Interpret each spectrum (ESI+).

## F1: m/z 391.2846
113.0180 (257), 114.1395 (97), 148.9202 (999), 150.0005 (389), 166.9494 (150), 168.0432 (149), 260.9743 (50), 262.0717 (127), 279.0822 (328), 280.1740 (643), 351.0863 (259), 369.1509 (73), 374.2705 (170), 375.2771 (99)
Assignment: Tentative composition C24H39O4+. This scan alone may not settle the call. Some main peaks are unassigned, so the spectrum may be mixed. Elutes at 736 s.

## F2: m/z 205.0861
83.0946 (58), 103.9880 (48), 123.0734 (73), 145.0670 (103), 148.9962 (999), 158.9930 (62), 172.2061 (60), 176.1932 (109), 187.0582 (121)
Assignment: Tentative composition C12H13O3+. This scan alone may not settle the call. Some main peaks are unassigned, so the spectrum may be mixed. Elutes at 741 s.

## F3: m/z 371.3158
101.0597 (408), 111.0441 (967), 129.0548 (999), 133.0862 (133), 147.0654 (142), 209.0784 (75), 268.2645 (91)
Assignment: [M+H]+ of C22H42O4; best candidate, uncertain: Di(2-ethylhexyl) adipate, CCCCC(CC)COC(=O)CCCCC(=O)OCC(CC)CCCC. (p = 0.67). Elutes at 742 s.
Peak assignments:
m/z 147.0654 C6H11O4+
m/z 129.0548 C6H9O3+
m/z 111.0441 C6H7O2+
m/z 101.0597 C5H9O2+
Chance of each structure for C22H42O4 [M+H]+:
Di(2-ethylhexyl) adipate, CCCCC(CC)COC(=O)CCCCC(=O)OCC(CC)CCCC (0.67)
Dioctyl adipate, CCCCCCCCOC(=O)CCCCC(=O)OCCCCCCCC (0.11)
not listed (0.22)

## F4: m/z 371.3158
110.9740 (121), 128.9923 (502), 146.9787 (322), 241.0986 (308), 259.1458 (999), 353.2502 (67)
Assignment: Composition C22H43O4+; not identified further. This scan alone may not settle the call. Some main peaks are unassigned, so the spectrum may be mixed. Elutes at 744 s.

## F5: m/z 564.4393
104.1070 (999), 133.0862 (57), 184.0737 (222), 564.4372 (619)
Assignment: Ion C30H63NO6P+, likely [M+H]+ of C30H62NO6P; structure open. Likely class: Glycerophospholipids. (p = 0.93). Elutes at 744 s.
Peak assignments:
m/z 564.4372 C30H63NO6P+ (precursor)
m/z 184.0737 C5H15NO4P+
m/z 104.1070 C5H14NO+

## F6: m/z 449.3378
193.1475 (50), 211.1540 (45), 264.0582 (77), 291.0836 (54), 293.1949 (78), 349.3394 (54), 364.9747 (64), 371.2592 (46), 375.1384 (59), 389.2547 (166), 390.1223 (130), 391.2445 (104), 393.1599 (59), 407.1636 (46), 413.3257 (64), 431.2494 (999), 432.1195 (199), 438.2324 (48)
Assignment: Tentative composition C26H45N2O4+. This scan alone may not settle the call. Some main peaks are unassigned, so the spectrum may be mixed. Elutes at 749 s.

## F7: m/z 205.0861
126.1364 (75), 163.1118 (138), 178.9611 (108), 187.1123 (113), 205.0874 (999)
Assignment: Tentative composition C12H13O3+. This scan alone may not settle the call. Elutes at 751 s.

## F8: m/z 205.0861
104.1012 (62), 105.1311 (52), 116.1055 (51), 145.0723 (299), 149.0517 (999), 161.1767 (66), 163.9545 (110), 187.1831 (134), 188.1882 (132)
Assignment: Tentative composition C12H13O3+. This scan alone may not settle the call. Some main peaks are unassigned, so the spectrum may be mixed. Elutes at 753 s.

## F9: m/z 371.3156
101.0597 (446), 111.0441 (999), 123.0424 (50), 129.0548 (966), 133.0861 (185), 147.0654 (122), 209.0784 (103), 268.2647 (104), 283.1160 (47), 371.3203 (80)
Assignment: [M+H]+ of C22H42O4; best candidate, uncertain: Di(2-ethylhexyl) adipate, CCCCC(CC)COC(=O)CCCCC(=O)OCC(CC)CCCC. Likely class: Fatty Acyls. (p = 0.67). Elutes at 753 s.
Peak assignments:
m/z 147.0654 C6H11O4+
m/z 129.0548 C6H9O3+
m/z 111.0441 C6H7O2+
m/z 101.0597 C5H9O2+
Chance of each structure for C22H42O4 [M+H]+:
Di(2-ethylhexyl) adipate, CCCCC(CC)COC(=O)CCCCC(=O)OCC(CC)CCCC (0.67)
Dioctyl adipate, CCCCCCCCOC(=O)CCCCC(=O)OCCCCCCCC (0.11)
not listed (0.22)

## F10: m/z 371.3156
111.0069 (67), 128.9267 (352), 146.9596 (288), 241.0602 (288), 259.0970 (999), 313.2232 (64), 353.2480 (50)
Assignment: Composition C22H43O4+; not identified further. This scan alone may not settle the call. Some main peaks are unassigned, so the spectrum may be mixed. Elutes at 754 s.

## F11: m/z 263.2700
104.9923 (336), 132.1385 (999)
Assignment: Tentative composition C14H35N2O2+. This scan alone may not settle the call. (p = 0.72). Elutes at 755 s.
Peak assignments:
m/z 132.1385 C7H18NO+

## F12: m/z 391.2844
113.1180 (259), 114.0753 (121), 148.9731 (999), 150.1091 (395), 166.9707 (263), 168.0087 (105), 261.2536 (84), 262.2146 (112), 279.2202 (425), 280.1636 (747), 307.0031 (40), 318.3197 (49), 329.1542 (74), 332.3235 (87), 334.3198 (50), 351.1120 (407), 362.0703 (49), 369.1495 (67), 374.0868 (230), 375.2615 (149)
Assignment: Tentative composition C24H39O4+. This scan alone may not settle the call. Some main peaks are unassigned, so the spectrum may be mixed. Elutes at 757 s.

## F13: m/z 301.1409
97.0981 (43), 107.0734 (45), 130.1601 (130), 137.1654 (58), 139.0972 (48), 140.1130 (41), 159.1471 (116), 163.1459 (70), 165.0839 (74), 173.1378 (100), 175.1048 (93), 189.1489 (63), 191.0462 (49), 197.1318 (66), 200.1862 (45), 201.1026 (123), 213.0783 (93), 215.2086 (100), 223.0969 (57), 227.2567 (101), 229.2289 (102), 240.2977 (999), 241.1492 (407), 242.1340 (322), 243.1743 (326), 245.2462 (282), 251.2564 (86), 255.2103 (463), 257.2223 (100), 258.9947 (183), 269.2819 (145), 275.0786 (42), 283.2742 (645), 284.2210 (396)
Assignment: Tentative composition C16H22NaO4+. This scan alone may not settle the call. Some main peaks are unassigned, so the spectrum may be mixed. Elutes at 760 s.

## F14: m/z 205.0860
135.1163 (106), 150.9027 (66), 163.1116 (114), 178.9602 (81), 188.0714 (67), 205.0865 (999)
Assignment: Tentative composition C12H13O3+. This scan alone may not settle the call. Elutes at 764 s.

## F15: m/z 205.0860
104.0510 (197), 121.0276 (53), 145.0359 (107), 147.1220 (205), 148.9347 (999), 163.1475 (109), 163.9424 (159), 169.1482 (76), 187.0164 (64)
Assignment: Tentative composition C12H13O3+. This scan alone may not settle the call. Some main peaks are unassigned, so the spectrum may be mixed. Elutes at 765 s.

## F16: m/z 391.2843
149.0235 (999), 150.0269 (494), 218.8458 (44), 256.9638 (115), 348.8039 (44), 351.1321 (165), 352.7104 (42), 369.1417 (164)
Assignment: Ion C24H39O4+, likely [M+H]+ of C24H38O4; structure open. Likely class: Benzene and substituted derivatives. (p = 0.74). Elutes at 767 s.
Peak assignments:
m/z 149.0235 C8H5O3+
Chance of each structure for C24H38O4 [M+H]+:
Dioctyl Phthalate, CCCCCCCCOC(=O)c1ccccc1C(=O)OCCCCCCCC (0.06)
Di-n-2-propylpentylphthalate, CCCC(CCC)COC(=O)c1ccccc1C(=O)OCC(CCC)CCC (0.05)
Diisooctyl phthalate, CC(C)CCCCCOC(=O)c1ccccc1C(=O)OCCCCCC(C)C (0.05)
not listed (0.84)

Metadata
MS platform: LTQ Velos ETD
Study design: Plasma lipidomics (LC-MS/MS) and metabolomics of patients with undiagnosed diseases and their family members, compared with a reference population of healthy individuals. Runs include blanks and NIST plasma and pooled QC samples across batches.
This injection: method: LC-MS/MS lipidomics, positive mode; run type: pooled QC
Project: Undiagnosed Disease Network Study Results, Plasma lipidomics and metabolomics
